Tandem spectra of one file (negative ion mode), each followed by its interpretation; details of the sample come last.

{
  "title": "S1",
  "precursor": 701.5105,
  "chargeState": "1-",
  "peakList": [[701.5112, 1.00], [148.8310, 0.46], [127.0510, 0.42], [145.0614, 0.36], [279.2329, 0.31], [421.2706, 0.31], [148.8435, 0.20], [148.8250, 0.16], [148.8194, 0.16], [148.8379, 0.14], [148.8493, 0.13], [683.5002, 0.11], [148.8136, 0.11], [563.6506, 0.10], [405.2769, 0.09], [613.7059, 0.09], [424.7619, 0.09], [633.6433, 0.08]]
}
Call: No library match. No confident formula. Precursor loses H2O to 683.5002. Eluted at 7.1 min. Collision energy 30.

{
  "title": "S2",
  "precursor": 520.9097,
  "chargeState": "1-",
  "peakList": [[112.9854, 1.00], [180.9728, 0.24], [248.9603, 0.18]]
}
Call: Likely inorganic or metal-containing ion. Eluted at 7.1 min. Collision energy 30.

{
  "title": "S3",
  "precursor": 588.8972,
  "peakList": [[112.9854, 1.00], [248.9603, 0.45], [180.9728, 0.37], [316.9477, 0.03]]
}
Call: Likely inorganic or metal-containing ion. Eluted at 7.1 min. Collision energy 30.

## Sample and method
Organism or sample type: Helicoverpa armigera
Acquired on: Thermo Fusion Tribrid Orbitrap
Time: early response (0.5-6 h)
Medium: artificial diet
Method: negative mode
Material: whole larvae
Treatment: artificial diet (control)
Sample metadata: sample source: Early
Data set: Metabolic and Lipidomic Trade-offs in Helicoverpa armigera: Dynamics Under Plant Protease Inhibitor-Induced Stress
